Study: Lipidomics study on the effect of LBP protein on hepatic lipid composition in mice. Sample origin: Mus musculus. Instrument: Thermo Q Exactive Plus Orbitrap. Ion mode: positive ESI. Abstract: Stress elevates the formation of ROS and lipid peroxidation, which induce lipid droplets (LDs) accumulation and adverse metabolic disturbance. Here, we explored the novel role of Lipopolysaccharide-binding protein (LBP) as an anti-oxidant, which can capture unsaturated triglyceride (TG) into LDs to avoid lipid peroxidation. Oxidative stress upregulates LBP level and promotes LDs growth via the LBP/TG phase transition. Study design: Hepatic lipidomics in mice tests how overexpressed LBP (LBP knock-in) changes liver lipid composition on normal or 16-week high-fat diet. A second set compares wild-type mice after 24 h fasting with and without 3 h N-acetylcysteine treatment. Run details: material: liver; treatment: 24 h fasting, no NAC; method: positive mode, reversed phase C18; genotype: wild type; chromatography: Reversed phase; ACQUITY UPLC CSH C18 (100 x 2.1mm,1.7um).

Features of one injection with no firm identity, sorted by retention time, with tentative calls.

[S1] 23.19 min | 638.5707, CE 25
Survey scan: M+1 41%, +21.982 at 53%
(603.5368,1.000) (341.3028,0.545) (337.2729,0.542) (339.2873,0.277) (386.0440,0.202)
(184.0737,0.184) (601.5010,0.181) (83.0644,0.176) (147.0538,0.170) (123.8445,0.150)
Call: Likely formula C39H72O5 ([M+NH4]+, ion C39H76NO5+). Class: Glycerolipids. A better scan would help confirm this.
Fragment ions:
  603.5368 = C39H71O4+ (loss of H2O + NH3)
  337.2729 = C21H37O3+
  184.0737 = C9H12O4+•

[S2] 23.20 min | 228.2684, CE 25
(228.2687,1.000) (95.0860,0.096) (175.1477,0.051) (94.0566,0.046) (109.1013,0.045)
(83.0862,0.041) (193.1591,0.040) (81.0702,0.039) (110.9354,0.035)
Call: Best ion formula, uncertain: C15H34N+. The spectrum may be mixed.

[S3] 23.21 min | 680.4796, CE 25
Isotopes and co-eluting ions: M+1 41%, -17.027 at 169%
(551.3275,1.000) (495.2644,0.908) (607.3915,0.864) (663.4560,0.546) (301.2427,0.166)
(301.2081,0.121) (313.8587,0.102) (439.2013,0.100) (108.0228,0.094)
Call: [M+NH4]+ of C42H63O4P; probably Tris(2,4-di-tert-butylphenyl)phosphate, CC(C)(C)c1ccc(OP(=O)(Oc2ccc(C(C)(C)C)cc2C(C)(C)C)Oc2ccc(C(C)(C)C)cc2C(C)(C)C)c(C(C)(C)C)c1 or a near isomer. Class: Organic phosphoric acids and derivatives.
Candidates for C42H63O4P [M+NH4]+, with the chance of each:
  36% Tris(2,4-di-tert-butylphenyl)phosphate, CC(C)(C)c1ccc(OP(=O)(Oc2ccc(C(C)(C)C)cc2C(C)(C)C)Oc2ccc(C(C)(C)C)cc2C(C)(C)C)c(C(C)(C)C)c1
  4% tris(3,5-ditert-butylphenyl) phosphate, CC(C)(C)c1cc(OP(=O)(Oc2cc(C(C)(C)C)cc(C(C)(C)C)c2)Oc2cc(C(C)(C)C)cc(C(C)(C)C)c2)cc(C(C)(C)C)c1
  60% something else
Fragment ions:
  663.4560 = C42H64O4P+ (loss of NH3)
  607.3915 = C38H56O4P+ (loss of C4H11N)
  551.3275 = C34H48O4P+ (loss of C8H19N)

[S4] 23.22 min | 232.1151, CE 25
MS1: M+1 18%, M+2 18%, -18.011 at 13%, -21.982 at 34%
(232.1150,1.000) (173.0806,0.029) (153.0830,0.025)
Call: [M+Na]+ of C8H19NO5, probably bis-tris, OCCN(CCO)C(CO)(CO)CO. This ion alone may not settle the call.
Fragment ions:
  232.1150 = C8H19NNaO5+ precursor
  173.0806 = C8H13O4+ (loss of H6NNaO)

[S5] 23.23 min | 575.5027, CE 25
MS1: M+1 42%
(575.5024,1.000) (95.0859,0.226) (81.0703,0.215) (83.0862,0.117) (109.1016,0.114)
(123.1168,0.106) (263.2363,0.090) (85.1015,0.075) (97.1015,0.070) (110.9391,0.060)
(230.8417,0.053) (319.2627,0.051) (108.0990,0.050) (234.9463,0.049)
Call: Best ion formula, uncertain: C37H67O4+. Class: Glycerolipids.
Fragment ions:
  575.5024 = C37H67O4+ precursor
  319.2627 = C21H35O2+
  263.2363 = C18H31O+
  123.1168 = C9H15+
  109.1016 = C8H13+
  97.1015 = C7H13+
  95.0859 = C7H11+
  85.1015 = C6H13+
  83.0862 = C6H11+
  81.0703 = C6H9+

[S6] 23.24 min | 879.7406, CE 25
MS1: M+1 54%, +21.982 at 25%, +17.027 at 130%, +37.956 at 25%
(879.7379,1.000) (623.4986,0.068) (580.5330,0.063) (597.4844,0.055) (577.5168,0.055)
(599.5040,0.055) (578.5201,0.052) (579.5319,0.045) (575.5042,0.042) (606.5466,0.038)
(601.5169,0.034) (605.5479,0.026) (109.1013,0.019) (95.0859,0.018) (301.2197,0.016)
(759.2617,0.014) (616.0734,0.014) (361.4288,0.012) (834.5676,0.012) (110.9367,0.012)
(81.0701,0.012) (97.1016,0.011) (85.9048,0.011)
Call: Low-mass fragments fit 109.1013 C8H13+, 97.1016 C7H13+, 95.0859 C7H11+, 81.0701 C6H9+.

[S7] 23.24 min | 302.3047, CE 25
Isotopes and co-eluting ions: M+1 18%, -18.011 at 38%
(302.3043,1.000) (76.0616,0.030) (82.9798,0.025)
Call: The ion is C18H40NO2+. A better scan would help confirm this.

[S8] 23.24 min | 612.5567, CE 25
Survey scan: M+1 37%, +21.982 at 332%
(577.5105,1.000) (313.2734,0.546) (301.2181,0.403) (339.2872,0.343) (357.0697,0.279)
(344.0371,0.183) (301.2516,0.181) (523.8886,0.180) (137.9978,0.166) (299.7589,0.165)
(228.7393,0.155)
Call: The ion is C37H74NO5+.

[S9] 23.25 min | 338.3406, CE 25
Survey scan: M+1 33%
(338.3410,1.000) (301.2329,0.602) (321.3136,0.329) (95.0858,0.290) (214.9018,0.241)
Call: Best ion formula, uncertain: C22H44NO+.

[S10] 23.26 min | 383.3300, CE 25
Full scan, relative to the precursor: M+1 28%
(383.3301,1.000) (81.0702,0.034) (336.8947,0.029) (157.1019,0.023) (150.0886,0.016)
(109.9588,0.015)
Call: Best ion formula, uncertain: C27H43O+.

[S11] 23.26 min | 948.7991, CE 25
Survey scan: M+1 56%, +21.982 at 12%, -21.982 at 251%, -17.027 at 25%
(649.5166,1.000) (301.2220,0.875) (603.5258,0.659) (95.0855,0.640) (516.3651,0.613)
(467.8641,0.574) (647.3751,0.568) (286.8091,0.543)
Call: Best ion formula, uncertain: C59H107NNaO6+. This ion alone may not settle the call.

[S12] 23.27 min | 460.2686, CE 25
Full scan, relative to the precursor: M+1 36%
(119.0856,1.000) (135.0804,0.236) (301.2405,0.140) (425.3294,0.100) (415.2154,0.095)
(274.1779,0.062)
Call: Ranked ion formulas (unconfirmed): C26H38NO6+ (77% of fragment height). Under C26H38NO6+: assigned ions: 135.0804 C9H11O+, 119.0856 C9H11+.

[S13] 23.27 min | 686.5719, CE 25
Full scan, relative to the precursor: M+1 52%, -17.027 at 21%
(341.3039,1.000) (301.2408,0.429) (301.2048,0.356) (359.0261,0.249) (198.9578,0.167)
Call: Best ion formula, uncertain: C43H76NO5+. A better scan would help confirm this.

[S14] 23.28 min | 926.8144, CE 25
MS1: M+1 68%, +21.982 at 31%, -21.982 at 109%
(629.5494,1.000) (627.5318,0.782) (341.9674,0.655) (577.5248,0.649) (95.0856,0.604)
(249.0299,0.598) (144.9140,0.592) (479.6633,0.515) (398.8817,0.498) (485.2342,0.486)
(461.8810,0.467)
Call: Best ion formula, uncertain: C59H108NO6+.

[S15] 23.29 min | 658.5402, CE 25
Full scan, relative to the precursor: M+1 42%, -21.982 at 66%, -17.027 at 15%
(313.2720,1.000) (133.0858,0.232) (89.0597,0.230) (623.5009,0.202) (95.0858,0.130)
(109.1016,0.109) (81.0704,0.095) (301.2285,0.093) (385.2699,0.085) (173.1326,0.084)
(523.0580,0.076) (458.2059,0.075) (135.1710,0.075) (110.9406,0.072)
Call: The ion is C41H72NO5+. A better scan would help confirm this.

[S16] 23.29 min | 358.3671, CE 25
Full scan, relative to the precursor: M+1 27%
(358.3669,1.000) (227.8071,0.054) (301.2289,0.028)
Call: Best ion formula, uncertain: C22H48NO2+. A better scan would help confirm this.

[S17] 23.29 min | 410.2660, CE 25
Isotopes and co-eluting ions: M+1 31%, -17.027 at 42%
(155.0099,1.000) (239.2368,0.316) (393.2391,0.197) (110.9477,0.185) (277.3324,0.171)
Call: Best ion formula, uncertain: C19H41NO6P+. A better scan would help confirm this.
Fragment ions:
  393.2391 = C19H38O6P+ (loss of NH3)
  239.2368 = C16H31O+ (loss of C3H10NO5P)
  155.0099 = C3H8O5P+

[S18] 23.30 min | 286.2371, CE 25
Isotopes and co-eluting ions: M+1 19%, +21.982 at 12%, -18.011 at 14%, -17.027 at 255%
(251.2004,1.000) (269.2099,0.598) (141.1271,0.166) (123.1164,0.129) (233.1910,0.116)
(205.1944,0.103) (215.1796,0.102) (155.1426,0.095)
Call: Likely formula C16H28O3 ([M+NH4]+, ion C16H32NO3+).
Fragment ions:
  251.2004 = C16H27O2+ (loss of H2O + NH3)
  233.1910 = C16H25O+ (loss of 2 H2O + NH3)
  215.1796 = C16H23+ (loss of H9NO3)
  155.1426 = C10H19O+ (loss of C6H13NO2)
  141.1271 = C9H17O+ (loss of C7H15NO2)
  123.1164 = C9H15+ (loss of C7H17NO3)

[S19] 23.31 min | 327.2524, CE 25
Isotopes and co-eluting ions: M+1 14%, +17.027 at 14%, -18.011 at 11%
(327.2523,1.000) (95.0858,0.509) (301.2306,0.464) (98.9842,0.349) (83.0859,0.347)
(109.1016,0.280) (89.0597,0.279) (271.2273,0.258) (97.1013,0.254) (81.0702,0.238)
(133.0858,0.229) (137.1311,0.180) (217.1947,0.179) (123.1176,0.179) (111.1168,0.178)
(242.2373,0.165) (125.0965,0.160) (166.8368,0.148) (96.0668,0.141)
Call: Best ion formula, uncertain: C19H35O4+.
Fragment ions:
  327.2523 = C19H35O4+ precursor
  271.2273 = C16H31O3+ (loss of C3H4O)
  217.1947 = C16H25+ (loss of C3H10O4)
  125.0965 = C8H13O+
  123.1176 = C9H15+
  111.1168 = C8H15+
  109.1016 = C8H13+
  97.1013 = C7H13+
  95.0858 = C7H11+
  83.0859 = C6H11+
  81.0702 = C6H9+
